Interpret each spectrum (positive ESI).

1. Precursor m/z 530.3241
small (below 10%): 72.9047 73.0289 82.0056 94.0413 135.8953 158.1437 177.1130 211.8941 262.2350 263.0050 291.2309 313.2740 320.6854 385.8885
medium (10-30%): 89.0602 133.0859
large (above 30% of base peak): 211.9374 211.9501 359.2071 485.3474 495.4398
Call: By mass alone: 133.0859 C6H13O3+, 89.0602 C4H9O2+, 73.0289 C3H5O2+. Retention 1274 s.

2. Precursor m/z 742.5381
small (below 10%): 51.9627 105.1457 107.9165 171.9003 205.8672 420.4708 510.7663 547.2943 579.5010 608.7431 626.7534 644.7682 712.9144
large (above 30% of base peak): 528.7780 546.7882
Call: Best ion formula, uncertain: C41H77NO8P+. The call may need more than this one scan. Some main peaks are unassigned, so the spectrum may be mixed. Retention 1278 s.

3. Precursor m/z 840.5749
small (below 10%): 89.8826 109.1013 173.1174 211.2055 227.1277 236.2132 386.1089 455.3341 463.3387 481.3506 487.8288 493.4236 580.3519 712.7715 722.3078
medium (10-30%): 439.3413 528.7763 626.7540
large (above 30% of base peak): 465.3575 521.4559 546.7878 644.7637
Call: By mass alone: 173.1174 C9H17O3+, 109.1013 C8H13+. Retention 1279 s.

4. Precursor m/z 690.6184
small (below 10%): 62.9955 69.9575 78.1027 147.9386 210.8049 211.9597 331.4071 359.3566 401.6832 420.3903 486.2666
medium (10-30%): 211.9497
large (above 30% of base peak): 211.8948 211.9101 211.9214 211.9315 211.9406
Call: Likely inorganic or metal-containing ion. Retention 1280 s.

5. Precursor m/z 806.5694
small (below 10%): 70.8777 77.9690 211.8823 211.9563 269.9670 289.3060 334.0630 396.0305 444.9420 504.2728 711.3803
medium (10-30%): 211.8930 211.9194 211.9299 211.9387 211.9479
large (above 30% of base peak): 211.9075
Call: Best ion formula, uncertain: C46H81NO8P+. A better scan would help confirm this. Some main peaks are unassigned, so the spectrum may be mixed. Retention 1281 s.

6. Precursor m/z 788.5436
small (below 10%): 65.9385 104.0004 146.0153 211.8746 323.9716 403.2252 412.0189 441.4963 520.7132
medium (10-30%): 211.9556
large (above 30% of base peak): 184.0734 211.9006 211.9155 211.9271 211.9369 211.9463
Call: Best ion formula, uncertain: C42H79NO10P+. A better scan would help confirm this. Some main peaks are unassigned, so the spectrum may be mixed. Retention 1288 s.

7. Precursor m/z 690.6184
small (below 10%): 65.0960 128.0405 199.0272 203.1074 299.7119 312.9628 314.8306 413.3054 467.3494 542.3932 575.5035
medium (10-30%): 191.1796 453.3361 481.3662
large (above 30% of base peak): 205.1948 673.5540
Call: Likely inorganic or metal-containing ion. A better scan would help confirm this. Retention 1290 s.

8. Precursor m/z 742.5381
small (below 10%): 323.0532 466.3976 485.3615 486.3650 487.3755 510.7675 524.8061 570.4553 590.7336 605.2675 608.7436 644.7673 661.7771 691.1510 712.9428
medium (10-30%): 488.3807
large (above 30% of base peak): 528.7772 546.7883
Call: Best ion formula, uncertain: C41H77NO8P+. The call may need more than this one scan. Retention 1293 s.

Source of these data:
Source: Saccharomyces cerevisiae
Instrument: Q Exactive
Study design: Targeted lipidomics validation of LipidCreator transition lists in a yeast lipid matrix. Target lipids were spiked into Saccharomyces cerevisiae extract alongside decoy lipids to assess true and false identifications. No experimental group comparison is designed.
Method: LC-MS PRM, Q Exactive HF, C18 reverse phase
Material: yeast lipid extract spiked with target lipid standards
Data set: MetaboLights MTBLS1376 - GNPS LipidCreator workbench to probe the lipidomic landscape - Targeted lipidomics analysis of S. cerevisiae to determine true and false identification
